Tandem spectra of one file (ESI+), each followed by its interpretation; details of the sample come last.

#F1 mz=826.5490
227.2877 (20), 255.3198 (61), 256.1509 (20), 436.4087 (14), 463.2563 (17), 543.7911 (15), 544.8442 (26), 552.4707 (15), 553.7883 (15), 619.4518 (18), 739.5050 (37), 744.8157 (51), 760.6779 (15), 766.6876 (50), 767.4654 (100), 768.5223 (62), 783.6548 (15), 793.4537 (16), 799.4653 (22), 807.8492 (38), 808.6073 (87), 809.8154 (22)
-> Tentative composition C41H81NO13P+. This ion alone may not settle the call. Much of the strong signal is not assigned to this ion. Retention time: 894 s.

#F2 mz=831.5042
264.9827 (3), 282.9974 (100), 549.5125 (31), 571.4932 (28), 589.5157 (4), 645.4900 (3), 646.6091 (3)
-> Tentative composition C41H77NaO13P+. This scan alone may not settle the call. Retention time: 894 s.

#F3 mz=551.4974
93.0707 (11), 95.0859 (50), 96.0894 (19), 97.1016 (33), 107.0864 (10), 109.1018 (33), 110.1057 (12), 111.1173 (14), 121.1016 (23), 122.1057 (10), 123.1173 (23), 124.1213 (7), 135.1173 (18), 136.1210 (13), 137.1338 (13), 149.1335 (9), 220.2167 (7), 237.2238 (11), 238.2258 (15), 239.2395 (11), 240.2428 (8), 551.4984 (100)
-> Tentative formulas, best first: C37H63N2O+, score 0.14. Fragments with one fitting formula: 149.1335 C11H17+, 137.1338 C10H17+, 135.1173 C10H15+, 123.1173 C9H15+, 121.1016 C9H13+, 111.1173 C8H15+, 109.1018 C8H13+, 107.0864 C8H11+, 97.1016 C7H13+, 95.0859 C7H11+, 93.0707 C7H9+. Retention time: 895 s.

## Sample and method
Sample origin: Homo sapiens
Mass spectrometer: LTQ Orbitrap Velos
Study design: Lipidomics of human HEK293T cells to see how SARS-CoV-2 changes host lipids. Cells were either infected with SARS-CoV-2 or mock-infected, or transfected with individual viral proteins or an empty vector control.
Sample: treatment: viral protein NSP4 plasmid; strain: HEK293T; material: cells; time: 48 h
Dataset: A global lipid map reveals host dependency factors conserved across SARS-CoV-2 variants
